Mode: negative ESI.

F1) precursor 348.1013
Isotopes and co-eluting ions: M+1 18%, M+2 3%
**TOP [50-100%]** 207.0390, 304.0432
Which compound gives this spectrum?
Best ion formula, uncertain: C16H18N3O4S-. A better scan would help confirm this. Some main peaks are unassigned, so the spectrum may be mixed. RT 2769 s. Collision energy 35.

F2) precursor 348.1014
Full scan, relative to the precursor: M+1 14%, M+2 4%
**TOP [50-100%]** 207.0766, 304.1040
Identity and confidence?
[M-H]- of C16H19N3O4S; a weak lead is Ampicillin, CC1(C)SC2C(NC(=O)C(N)c3ccccc3)C(=O)N2C1C(=O)O or something close to it. A better scan would help confirm this. RT 2767 s. Collision energy 35.
Peaks:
207.0766 C10H11N2O3-
Candidates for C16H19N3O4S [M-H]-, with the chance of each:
54% Ampicillin, CC1(C)SC2C(NC(=O)C(N)c3ccccc3)C(=O)N2C1C(=O)O
4% Penicillin T, CC1(C)SC2C(NC(=O)Cc3ccc(N)cc3)C(=O)N2C1C(=O)O
42% other

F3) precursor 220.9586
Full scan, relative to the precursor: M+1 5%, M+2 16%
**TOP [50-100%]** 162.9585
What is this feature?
The ion is C8H5Cl2O3-. What was isolated is the M+2 isotope of that ion. RT 2769 s. Collision energy 35.

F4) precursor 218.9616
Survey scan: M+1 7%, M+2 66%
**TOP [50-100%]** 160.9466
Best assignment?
The ion is C8H5Cl2O3-. A better scan would help confirm this. Some main peaks are unassigned, so the spectrum may be mixed. RT 2767 s. Collision energy 35.

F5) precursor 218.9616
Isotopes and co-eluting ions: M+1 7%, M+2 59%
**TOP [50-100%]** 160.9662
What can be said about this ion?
The ion is C8H5Cl2O3-. A better scan would help confirm this. Some main peaks are unassigned, so the spectrum may be mixed. RT 2770 s. Collision energy 35.

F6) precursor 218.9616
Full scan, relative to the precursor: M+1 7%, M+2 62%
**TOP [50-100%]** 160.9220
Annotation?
Best ion formula, uncertain: C8H5Cl2O3-. A better scan would help confirm this. Some main peaks are unassigned, so the spectrum may be mixed. RT 2772 s. Collision energy 35.

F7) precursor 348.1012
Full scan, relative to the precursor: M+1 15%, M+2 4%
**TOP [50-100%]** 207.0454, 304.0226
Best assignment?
[M-H]- of C16H19N3O4S; a weak lead is Ampicillin, CC1(C)SC2C(NC(=O)C(N)c3ccccc3)C(=O)N2C1C(=O)O or something close to it. A better scan would help confirm this. RT 2776 s. Collision energy 35.
Candidates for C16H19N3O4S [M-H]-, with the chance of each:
56% Ampicillin, CC1(C)SC2C(NC(=O)C(N)c3ccccc3)C(=O)N2C1C(=O)O
6% CC1(C)SC2CN(NC(=O)Cc3ccccc3)C(=O)N2C1C(=O)O
6% Penicillin T, CC1(C)SC2C(NC(=O)Cc3ccc(N)cc3)C(=O)N2C1C(=O)O
4% cephradine, CC1=C(C(=O)O)N2C(=O)C(NC(=O)C(N)C3=CCC=CC3)C2SC1
28% other

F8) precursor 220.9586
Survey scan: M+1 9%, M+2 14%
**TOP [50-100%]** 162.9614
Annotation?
The ion is C8H5Cl2O3-. What was isolated is the M+2 isotope of that ion. RT 2773 s. Collision energy 35.

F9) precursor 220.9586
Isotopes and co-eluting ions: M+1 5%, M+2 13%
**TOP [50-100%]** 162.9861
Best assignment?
Best ion formula, uncertain: C8H5Cl2O3-. What was isolated is the M+2 isotope of that ion. RT 2775 s. Collision energy 35.

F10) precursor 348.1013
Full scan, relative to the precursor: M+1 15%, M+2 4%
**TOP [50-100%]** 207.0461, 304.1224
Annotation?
[M-H]- of C16H19N3O4S; a weak lead is Ampicillin, CC1(C)SC2C(NC(=O)C(N)c3ccccc3)C(=O)N2C1C(=O)O or something close to it. A better scan would help confirm this. RT 2771 s. Collision energy 35.
Candidates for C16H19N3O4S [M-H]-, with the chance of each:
56% Ampicillin, CC1(C)SC2C(NC(=O)C(N)c3ccccc3)C(=O)N2C1C(=O)O
6% CC1(C)SC2CN(NC(=O)Cc3ccccc3)C(=O)N2C1C(=O)O
6% Penicillin T, CC1(C)SC2C(NC(=O)Cc3ccc(N)cc3)C(=O)N2C1C(=O)O
4% cephradine, CC1=C(C(=O)O)N2C(=O)C(NC(=O)C(N)C3=CCC=CC3)C2SC1
28% other

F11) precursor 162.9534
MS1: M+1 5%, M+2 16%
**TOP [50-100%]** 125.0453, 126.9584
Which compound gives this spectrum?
Best ion formula, uncertain: C6H3Cl2O-. What was isolated is the M+2 isotope of that ion. RT 2768 s. Collision energy 35.

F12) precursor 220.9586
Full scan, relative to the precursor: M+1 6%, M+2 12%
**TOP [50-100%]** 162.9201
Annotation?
The ion is C8H5Cl2O3-. What was isolated is the M+2 isotope of that ion. RT 2771 s. Collision energy 35.

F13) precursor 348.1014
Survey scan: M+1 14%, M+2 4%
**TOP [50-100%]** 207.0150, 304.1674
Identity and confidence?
[M-H]- of C16H19N3O4S; a weak lead is Ampicillin, CC1(C)SC2C(NC(=O)C(N)c3ccccc3)C(=O)N2C1C(=O)O or something close to it. A better scan would help confirm this. RT 2772 s. Collision energy 35.
Candidates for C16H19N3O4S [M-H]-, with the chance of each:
56% Ampicillin, CC1(C)SC2C(NC(=O)C(N)c3ccccc3)C(=O)N2C1C(=O)O
6% CC1(C)SC2CN(NC(=O)Cc3ccccc3)C(=O)N2C1C(=O)O
6% Penicillin T, CC1(C)SC2C(NC(=O)Cc3ccc(N)cc3)C(=O)N2C1C(=O)O
4% cephradine, CC1=C(C(=O)O)N2C(=O)C(NC(=O)C(N)C3=CCC=CC3)C2SC1
28% other

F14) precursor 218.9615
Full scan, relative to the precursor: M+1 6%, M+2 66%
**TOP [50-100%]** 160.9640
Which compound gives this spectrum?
Best ion formula, uncertain: C8H5Cl2O3-. Some main peaks are unassigned, so the spectrum may be mixed. RT 2769 s. Collision energy 35.

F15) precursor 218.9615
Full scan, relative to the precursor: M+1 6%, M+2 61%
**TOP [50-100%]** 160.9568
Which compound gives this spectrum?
[M-H]- of C8H6Cl2O3; a weak lead is 2,4-Dichlorophenoxyacetic acid, O=C(O)COc1ccc(Cl)cc1Cl or something close to it. Likely class: Benzene and substituted derivatives. RT 2774 s. Collision energy 35.
Peaks:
160.9568 C6H3Cl2O-
Candidates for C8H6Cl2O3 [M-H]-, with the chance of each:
32% 2,4-Dichlorophenoxyacetic acid, O=C(O)COc1ccc(Cl)cc1Cl
68% other

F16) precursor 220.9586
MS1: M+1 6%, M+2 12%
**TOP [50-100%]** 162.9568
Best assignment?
The ion is C8H5Cl2O3-. What was isolated is the M+2 isotope of that ion. RT 2776 s. Collision energy 35.

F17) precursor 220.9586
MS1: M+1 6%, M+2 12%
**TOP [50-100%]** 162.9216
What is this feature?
Best ion formula, uncertain: C8H5Cl2O3-. What was isolated is the M+2 isotope of that ion. RT 2766 s. Collision energy 35.

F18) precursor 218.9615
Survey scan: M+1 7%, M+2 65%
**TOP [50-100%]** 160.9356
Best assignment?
Best ion formula, uncertain: C8H5Cl2O3-. Some main peaks are unassigned, so the spectrum may be mixed. RT 2776 s. Collision energy 35.

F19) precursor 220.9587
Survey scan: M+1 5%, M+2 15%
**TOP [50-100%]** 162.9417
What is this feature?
Best ion formula, uncertain: C8H5Cl2O3-. What was isolated is the M+2 isotope of that ion. RT 2768 s. Collision energy 35.

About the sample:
Listed for the study as a whole: Jatropha curcas, blank sample
Acquired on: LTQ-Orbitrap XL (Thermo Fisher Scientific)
Sample: isolate: KDRI2022_SE15_JC0003; tissue: fruit; dev stage: stage 3; organism: Jatropha curcas
Project: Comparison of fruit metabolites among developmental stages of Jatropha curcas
